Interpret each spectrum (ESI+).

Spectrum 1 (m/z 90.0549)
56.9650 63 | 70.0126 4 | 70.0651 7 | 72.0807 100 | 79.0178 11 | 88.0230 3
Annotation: The ion is C3H8NO2+. Some main peaks are unassigned, so the spectrum may be mixed. Observed at 7.5 min.

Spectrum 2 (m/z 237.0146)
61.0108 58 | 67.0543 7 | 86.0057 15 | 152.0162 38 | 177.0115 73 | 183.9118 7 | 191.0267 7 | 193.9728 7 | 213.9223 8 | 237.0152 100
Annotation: Tentatively 2-(4,5-dihydro-1,3-thiazol-2-yl)-1,3-benzothiazol-6-ol, Oc1ccc2nc(C3=NCCS3)sc2c1 (C10H8N2OS2, [M+H]+). Observed at 7.5 min.
Fragment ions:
- m/z 61.0108 C2H5S+
- m/z 86.0057 C3H4NS+
- m/z 152.0162 C7H6NOS+ (loss of C3H3NS)
- m/z 177.0115 C8H5N2OS+ (loss of C2H4S)
- m/z 191.0267 C9H7N2OS+ (loss of CH2S)
- m/z 237.0152 C10H9N2OS2+ (precursor)
Chance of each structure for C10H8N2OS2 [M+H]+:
- 2-(4,5-dihydro-1,3-thiazol-2-yl)-1,3-benzothiazol-6-ol, Oc1ccc2nc(C3=NCCS3)sc2c1 (0.52)
- 2-(4,5-dihydro-1,3-thiazol-2-yl)-1,2-benzothiazol-3-one, O=c1c2ccccc2sn1C1=NCCS1 (0.04)
- 2-(4,5-dihydro-1,3-thiazol-2-yl)-1,3-benzothiazol-4-ol, Oc1cccc2sc(C3=NCCS3)nc12 (0.04)
- other (0.40)

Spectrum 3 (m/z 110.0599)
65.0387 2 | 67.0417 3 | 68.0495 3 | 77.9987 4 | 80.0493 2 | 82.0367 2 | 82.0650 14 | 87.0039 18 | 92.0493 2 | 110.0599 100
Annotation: Ion formula probably C6H8NO+. Observed at 7.4 min.

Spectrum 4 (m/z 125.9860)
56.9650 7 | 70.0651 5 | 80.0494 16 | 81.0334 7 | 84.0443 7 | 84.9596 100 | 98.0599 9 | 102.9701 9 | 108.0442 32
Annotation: Probably not a sample metabolite as such: calcium adduct ion, CaC3H4NO2+. Observed at 7.4 min.

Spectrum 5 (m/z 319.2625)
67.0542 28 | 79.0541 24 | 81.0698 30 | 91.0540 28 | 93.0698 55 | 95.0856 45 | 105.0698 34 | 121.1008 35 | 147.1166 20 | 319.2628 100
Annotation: A weak lead: FA 20:3;O methyl ester, C21H36O3, [M+H-H2O]+. Observed at 7.4 min.
Fragment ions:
- m/z 67.0542 C5H7+
- m/z 79.0541 C6H7+
- m/z 81.0698 C6H9+
- m/z 91.0540 C7H7+
- m/z 93.0698 C7H9+
- m/z 95.0856 C7H11+
- m/z 105.0698 C8H9+
- m/z 121.1008 C9H13+
- m/z 147.1166 C11H15+
- m/z 319.2628 C21H35O2+ (precursor)

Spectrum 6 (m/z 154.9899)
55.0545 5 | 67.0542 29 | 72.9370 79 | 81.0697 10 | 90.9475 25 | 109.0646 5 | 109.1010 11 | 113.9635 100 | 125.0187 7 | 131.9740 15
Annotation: Probably not a sample metabolite as such: iron adduct ion, FeC4H7N2O+. Observed at 7.4 min.

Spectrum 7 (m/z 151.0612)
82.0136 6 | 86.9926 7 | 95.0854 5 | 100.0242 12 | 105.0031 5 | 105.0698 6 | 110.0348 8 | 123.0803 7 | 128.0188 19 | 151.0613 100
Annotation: The ion is C6H7N4O+. Observed at 7.4 min.

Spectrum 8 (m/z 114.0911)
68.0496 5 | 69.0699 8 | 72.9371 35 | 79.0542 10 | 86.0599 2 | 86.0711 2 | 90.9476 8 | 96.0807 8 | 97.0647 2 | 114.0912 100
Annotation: C6H12NO+; most likely C6H11NO as [M+H]+. No structure assigned. Observed at 7.4 min.

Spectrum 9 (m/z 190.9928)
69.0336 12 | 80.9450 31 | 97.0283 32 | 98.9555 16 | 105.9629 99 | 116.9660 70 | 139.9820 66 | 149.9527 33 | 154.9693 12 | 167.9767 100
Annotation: Likely inorganic or metal-containing ion. Observed at 7.5 min.

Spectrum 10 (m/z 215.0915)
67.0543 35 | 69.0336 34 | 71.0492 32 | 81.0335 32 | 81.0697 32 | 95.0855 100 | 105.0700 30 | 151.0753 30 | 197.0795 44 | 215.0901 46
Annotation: Mass differences fit CH2O2 + H2O to 151.0753, C6H10O4 to 69.0336. Fragments with one fitting formula: 151.0753 C9H11O2+, 105.0700 C8H9+, 95.0855 C7H11+, 81.0697 C6H9+, 81.0335 C5H5O+, 71.0492 C4H7O+, 69.0336 C4H5O+, 67.0543 C5H7+. No formula scored well. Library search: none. Observed at 7.4 min.

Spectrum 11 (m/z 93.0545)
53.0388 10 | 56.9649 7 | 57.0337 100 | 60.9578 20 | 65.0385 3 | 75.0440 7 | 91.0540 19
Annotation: Tentatively Glycerol, OCC(O)CO or a related isomer (C3H8O3, [M+H]+). Observed at 7.4 min.
Fragment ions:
- m/z 57.0337 C3H5O+ (loss of 2 H2O)
- m/z 75.0440 C3H7O2+ (loss of H2O)
Chance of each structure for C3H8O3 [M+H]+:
- Glycerol, OCC(O)CO (0.49)
- other (0.51)

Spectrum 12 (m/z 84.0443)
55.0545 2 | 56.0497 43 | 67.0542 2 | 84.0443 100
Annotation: C4H6NO+; most likely C4H5NO as [M+H]+. No structure assigned. Observed at 7.4 min.
Fragment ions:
- m/z 56.0497 C3H6N+ (loss of CO)
- m/z 84.0443 C4H6NO+ (precursor)

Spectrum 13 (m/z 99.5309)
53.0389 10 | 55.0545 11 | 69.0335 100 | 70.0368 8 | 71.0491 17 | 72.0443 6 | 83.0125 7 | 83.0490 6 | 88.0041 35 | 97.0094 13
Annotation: No formula scored well. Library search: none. Observed at 7.4 min.

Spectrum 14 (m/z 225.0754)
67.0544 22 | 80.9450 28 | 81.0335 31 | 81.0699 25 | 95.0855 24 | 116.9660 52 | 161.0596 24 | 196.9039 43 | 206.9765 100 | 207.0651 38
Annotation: The ion is C11H13O5+. Observed at 7.5 min.
Fragment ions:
- m/z 67.0544 C5H7+
- m/z 81.0335 C5H5O+
- m/z 81.0699 C6H9+
- m/z 95.0855 C7H11+
- m/z 161.0596 C10H9O2+ (loss of CH2O2 + H2O)
- m/z 207.0651 C11H11O4+ (loss of H2O)
Chance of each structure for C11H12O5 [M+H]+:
- Trinexapac, O=C1CC(C(=O)O)CC(=O)C1=C(O)C1CC1 (0.10)
- Massarilactone H, C=C1OC(=O)C2=C1OC(C=CC)C(O)C2O (0.03)
- other (0.87)

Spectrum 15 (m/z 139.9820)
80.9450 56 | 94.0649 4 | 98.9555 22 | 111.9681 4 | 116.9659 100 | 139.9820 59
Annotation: Likely inorganic or metal-containing ion. Observed at 7.4 min.

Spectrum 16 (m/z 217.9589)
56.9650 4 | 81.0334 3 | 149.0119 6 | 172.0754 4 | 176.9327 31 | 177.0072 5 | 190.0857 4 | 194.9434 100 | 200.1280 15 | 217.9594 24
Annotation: Probably not a sample metabolite as such: salt cluster ion, C4H7NO3NaK2+. Observed at 7.4 min.

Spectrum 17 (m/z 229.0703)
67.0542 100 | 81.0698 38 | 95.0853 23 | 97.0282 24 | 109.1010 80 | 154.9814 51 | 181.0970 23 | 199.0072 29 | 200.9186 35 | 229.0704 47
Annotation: Ion formula probably C10H13O6+. Another ion of the same compound would help confirm this. Observed at 7.3 min.
Fragment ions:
- m/z 67.0542 C5H7+
- m/z 81.0698 C6H9+
- m/z 95.0853 C7H11+
- m/z 97.0282 C5H5O2+
- m/z 229.0704 C10H13O6+ (precursor)

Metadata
Organism or sample type: Mus musculus
Acquired on: Q Exactive
Preparation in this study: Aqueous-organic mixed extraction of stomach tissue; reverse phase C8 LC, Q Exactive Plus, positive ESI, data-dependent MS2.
Material: stomach tissue
Method: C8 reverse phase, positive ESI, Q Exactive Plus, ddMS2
Dataset: Mice GIMap Stomach Positive
Accession: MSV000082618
